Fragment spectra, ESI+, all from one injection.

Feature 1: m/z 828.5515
86.0979[4], 146.9883[3], 282.7901[1], 415.2438[2], 623.5038[2], 645.4829[27], 769.4769[37] "C43H71NaO8P+ (loss of C3H9N)", 769.6744[2], 770.4827[4], 828.5515[100] "C46H80NNaO8P+ (precursor)"
Result: Likely formula C46H80NO8P ([M+Na]+, ion C46H80NNaO8P+). Class: Glycerophospholipids. tR 4.9 min.

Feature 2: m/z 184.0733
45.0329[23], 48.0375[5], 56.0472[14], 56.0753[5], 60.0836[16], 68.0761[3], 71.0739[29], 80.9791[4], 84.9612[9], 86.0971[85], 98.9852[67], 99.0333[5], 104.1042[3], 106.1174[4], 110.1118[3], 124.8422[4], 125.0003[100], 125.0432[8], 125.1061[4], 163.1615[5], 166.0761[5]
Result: Composition C5H15NO4P+; not identified further. This scan alone may not settle the call. tR 5.2 min.

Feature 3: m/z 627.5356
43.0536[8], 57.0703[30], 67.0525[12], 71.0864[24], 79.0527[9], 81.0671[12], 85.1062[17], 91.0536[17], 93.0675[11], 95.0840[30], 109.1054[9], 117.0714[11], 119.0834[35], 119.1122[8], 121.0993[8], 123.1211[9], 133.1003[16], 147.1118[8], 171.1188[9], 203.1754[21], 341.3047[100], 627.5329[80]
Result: Small ions: 147.1118 C6H15N2O2+, 133.1003 C10H13+, 91.0536 C7H7+, 57.0703 C4H9+, 43.0536 C3H7+. Commonly read as 91.0536 (benzyl or tropylium), though other structures fit. No confident formula. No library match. tR 4.9 min.

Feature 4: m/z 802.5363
86.0984[8], 146.9964[3], 173.1377[4], 184.0756[10] "C12H10NO+", 185.0817[2], 210.9767[2] "C6H5NaO5P+", 224.1288[4], 279.3187[2], 322.9298[2], 350.9827[2], 376.3823[2], 420.8835[3], 442.8138[3], 548.2997[2], 619.4727[18], 619.5898[2], 625.4026[4], 743.4602[43] "C41H69NaO8P+ (loss of C3H9N)", 744.0709[2], 744.2090[3], 744.4306[5], 802.5356[100] "C44H78NNaO8P+ (precursor)"
Result: Likely formula C44H78NO8P ([M+Na]+, ion C44H78NNaO8P+). tR 4.7 min.

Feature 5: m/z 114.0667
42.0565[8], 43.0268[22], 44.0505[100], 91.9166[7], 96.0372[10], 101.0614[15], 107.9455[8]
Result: Best ion formula, uncertain: C4H8N3O+. This scan alone may not settle the call. tR 4.6 min.

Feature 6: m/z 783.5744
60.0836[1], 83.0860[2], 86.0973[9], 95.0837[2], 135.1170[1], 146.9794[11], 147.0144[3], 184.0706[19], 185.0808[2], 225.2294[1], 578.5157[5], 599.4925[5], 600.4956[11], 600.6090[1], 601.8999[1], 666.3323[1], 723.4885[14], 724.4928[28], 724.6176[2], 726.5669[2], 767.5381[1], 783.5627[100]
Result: Best ion formula, uncertain: C42H82NNaO8P+. What was isolated is the M+1 isotope of that ion. tR 5.7 min.

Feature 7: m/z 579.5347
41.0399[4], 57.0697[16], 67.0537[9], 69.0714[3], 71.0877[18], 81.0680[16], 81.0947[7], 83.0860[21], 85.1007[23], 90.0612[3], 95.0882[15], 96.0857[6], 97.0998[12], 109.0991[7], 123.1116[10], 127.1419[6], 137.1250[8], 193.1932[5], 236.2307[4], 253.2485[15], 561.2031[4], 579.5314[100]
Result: Best ion formula, uncertain: C37H71O4+. This scan alone may not settle the call. tR 5.8 min.

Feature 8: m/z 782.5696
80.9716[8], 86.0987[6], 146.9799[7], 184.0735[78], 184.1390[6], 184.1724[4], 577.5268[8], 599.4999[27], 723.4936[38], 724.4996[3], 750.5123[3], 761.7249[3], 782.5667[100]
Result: Best ion formula, uncertain: C44H81NO8P+. tR 5.8 min.

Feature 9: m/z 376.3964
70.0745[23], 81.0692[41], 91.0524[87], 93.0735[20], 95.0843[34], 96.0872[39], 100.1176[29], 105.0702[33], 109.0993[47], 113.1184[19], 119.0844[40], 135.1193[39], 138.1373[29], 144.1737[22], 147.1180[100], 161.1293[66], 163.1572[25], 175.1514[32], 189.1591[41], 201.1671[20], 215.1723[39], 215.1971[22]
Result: Small ions: 144.1737 C9H22N+, 119.0844 C9H11+, 95.0843 C7H11+, 81.0692 C6H9+. No confident formula. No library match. tR 4.9 min.

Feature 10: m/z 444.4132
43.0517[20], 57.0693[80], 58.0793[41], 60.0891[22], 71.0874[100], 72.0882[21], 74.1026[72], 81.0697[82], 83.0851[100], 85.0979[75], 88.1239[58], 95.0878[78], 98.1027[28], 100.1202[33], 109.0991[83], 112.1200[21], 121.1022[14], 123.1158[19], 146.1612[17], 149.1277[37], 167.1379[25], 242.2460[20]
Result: Small ions: 149.1277 C6H17N2O2+, 123.1158 C9H15+, 83.0851 C6H11+, 81.0697 C6H9+, 57.0693 C4H9+. No confident formula. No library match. tR 4.6 min.

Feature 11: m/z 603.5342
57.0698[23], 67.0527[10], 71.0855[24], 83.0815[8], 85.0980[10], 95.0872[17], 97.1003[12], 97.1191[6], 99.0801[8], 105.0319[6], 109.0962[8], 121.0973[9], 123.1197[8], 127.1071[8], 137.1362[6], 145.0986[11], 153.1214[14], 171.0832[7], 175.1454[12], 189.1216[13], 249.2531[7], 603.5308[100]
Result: Best ion formula, uncertain: C39H71O4+. tR 5.0 min.

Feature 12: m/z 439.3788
43.0536[12] "C3H7+", 43.9046[5], 55.0577[18], 57.0699[100] "C4H9+", 69.0715[4], 71.0836[18], 81.0667[6], 83.0835[6], 85.0998[13], 95.0838[26], 97.1013[12] "C7H13+", 109.1013[33] "C8H13+", 123.1144[14], 123.1533[4], 183.1717[13], 183.2100[3], 209.1475[3], 403.4536[3], 439.3838[6]
Result: Likely formula C27H52O5 ([M+H-H2O]+, ion C27H51O4+). This scan alone may not settle the call. tR 4.4 min.

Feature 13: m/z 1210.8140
57.0705[3], 203.0869[5], 259.1692[100], 260.1721[7], 656.5659[3], 673.3516[4], 729.3824[4], 738.1405[3], 783.3449[7], 785.4606[8], 839.3904[11], 895.4650[15], 897.5875[5], 899.6008[7], 951.5380[21] "C48H76N6NaO12+", 1007.5953[18] "C52H84N6NaO12+", 1045.6301[9], 1063.6548[24], 1101.7036[4], 1119.7158[18], 1175.7893[8]
Result: Best ion formula, uncertain: C61H109N11NaO12+. tR 4.9 min.
Ranked candidates for C61H109N11O12 [M+Na]+: 14% Cyclosporin B, CC=CCC(C)C(O)C1C(=O)NC(C)C(=O)N(C)CC(=O)N(C)C(CC(C)C)C(=O)NC(C(C)C)C(=O)N(C)C(CC(C)C)C(=O)NC(C)C(=O)NC(C)C(=O)N(C)C(CC(C)C)C(=O)N(C)C(CC(C)C)C(=O)N(C)C(C(C)C)C(=O)N1C; 7% Cyclosporin E, CC=CCC(C)C(O)C1C(=O)NC(CC)C(=O)N(C)CC(=O)N(C)C(CC(C)C)C(=O)NC(C(C)C)C(=O)N(C)C(CC(C)C)C(=O)NC(C)C(=O)NC(C)C(=O)N(C)C(CC(C)C)C(=O)N(C)C(CC(C)C)C(=O)NC(C(C)C)C(=O)N1C; 5% cyclosporin A metabolite M21, CC=CCC(C)C(O)C1C(=O)NC(CC)C(=O)N(C)CC(=O)NC(CC(C)C)C(=O)NC(C(C)C)C(=O)N(C)C(CC(C)C)C(=O)NC(C)C(=O)NC(C)C(=O)N(C)C(CC(C)C)C(=O)N(C)C(CC(C)C)C(=O)N(C)C(C(C)C)C(=O)N1C; 74% other

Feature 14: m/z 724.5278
43.0567[4], 44.0480[6], 67.0527[4], 69.0690[3], 79.0512[5], 81.0673[3], 109.0989[7], 117.0694[4], 121.0990[3], 129.0500[5], 157.0911[3], 161.1292[3], 171.1150[4], 203.1794[11] "C15H23+", 266.2854[4], 269.2279[14], 279.2652[10], 361.2745[100] "C26H35N+•", 364.2615[31] "C25H34NO+", 583.5056[10] "C39H67O3+ (loss of C2H8NO4P)"
Result: Likely formula C41H74NO7P ([M+H]+, ion C41H75NO7P+). This scan alone may not settle the call. tR 5.5 min.

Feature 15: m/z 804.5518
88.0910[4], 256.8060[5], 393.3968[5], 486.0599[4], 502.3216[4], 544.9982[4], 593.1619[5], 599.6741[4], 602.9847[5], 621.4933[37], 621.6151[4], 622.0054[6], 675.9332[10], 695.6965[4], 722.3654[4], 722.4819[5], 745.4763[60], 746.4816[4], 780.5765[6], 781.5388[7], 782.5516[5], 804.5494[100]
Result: Probably PC 36:4, C44H80NO8P, as [M+Na]+. tR 5.2 min.

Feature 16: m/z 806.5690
86.0963[8] "C5H12N+", 146.9805[6] "C2H5NaO4P+", 179.8244[1], 184.0718[13], 184.8497[2], 267.7026[5], 409.4177[1], 439.2270[2], 561.3157[1], 601.5460[3], 622.4899[1], 623.4981[17], 624.5029[1], 647.9717[1], 747.4941[31], 748.5015[7] "C41H74NaO8P+•", 748.5809[2], 748.7182[1], 749.2048[2], 782.5519[2], 802.5218[3], 806.5662[100] "C44H82NNaO8P+ (precursor)"
Result: Composition C44H82NNaO8P+; not identified further. tR 5.4 min.

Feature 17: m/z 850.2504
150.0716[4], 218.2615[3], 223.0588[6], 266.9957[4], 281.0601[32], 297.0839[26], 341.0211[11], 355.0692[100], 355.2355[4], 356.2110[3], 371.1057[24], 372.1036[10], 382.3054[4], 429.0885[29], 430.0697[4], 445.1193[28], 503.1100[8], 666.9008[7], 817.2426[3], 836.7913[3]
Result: Likely siloxane background ion. This scan alone may not settle the call. tR 4.7 min.

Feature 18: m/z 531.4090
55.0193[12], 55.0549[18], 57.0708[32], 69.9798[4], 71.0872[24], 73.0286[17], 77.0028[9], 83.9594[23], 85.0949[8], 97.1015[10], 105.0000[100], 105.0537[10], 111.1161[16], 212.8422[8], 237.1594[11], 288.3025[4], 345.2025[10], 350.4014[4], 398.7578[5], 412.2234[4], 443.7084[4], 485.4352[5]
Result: Small ions: 111.1161 C8H15+, 105.0537 C4H9O3+, 97.1015 C7H13+, 73.0286 C3H5O2+. No confident formula. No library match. tR 4.6 min.

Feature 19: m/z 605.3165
57.0692[28] "C4H9+", 159.0186[8], 159.0837[14], 193.0474[6], 213.1591[17], 223.0521[27], 225.0595[10], 269.1753[9], 271.2049[35] "C19H27O+", 279.1107[100] "C8H25O6P2+", 281.1257[6], 287.0258[6], 297.1179[12], 335.1707[31], 343.0863[10], 361.0840[7], 399.1451[16] "C19H29O5P2+", 437.1155[7], 485.2637[7], 493.1965[13], 549.2504[7] "C29H43O6P2+ (loss of C4H8)", 605.3116[58] "C33H51O6P2+ (precursor)"
Result: Likely formula C33H50O6P2 ([M+H]+, ion C33H51O6P2+). This scan alone may not settle the call. tR 5.5 min.
Ranked candidates for C33H50O6P2 [M+H]+: 30% Bis (2,4-di-tert-butylphenyl) pentaerythritol diphosphite, CC(C)(C)c1ccc(OP2OCC3(CO2)COP(Oc2ccc(C(C)(C)C)cc2C(C)(C)C)OC3)c(C(C)(C)C)c1; 4% CC(C)(C)c1ccc(C(C)(C)C)c(OP2OCC3(CO2)COP(Oc2cc(C(C)(C)C)ccc2C(C)(C)C)OC3)c1; 66% other

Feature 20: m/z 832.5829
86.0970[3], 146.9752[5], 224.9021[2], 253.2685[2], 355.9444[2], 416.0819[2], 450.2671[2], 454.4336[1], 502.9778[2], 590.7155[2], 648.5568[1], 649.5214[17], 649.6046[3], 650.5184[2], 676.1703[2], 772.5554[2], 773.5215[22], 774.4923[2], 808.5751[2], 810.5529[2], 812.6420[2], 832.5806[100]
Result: Best ion formula, uncertain: C46H84NNaO8P+. tR 5.8 min.

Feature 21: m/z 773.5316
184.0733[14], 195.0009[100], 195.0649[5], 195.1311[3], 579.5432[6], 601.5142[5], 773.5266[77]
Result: Composition C40H79NaO10P+; not identified further. This scan alone may not settle the call. tR 5.7 min.

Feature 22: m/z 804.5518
86.0965[5] "C5H12N+", 146.9804[7] "C2H5NaO4P+", 210.2366[2], 368.8417[2], 599.5007[2], 621.4807[26], 622.4946[2], 745.4753[41] "C41H71NaO8P+ (loss of C3H9N)", 745.5746[5], 745.6525[2], 746.4722[3] "C40H70NNaO8P+ (loss of C4H10)", 804.5493[100] "C44H80NNaO8P+ (precursor)"
Result: Likely formula C44H80NO8P ([M+Na]+, ion C44H80NNaO8P+). tR 4.8 min.

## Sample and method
Preparation in this study: Urine frozen at -80 C; analysed by Q-TOF LC-MS/MS in positive mode; pooled group samples injected at two volumes.
Sample metadata: run type: pooled QC; method: Q-TOF LC-MS/MS positive mode
Dataset: Metabolomics Workbench ST000329 - GNPS - Minimal change disease and focal segmental sclerosis in urine
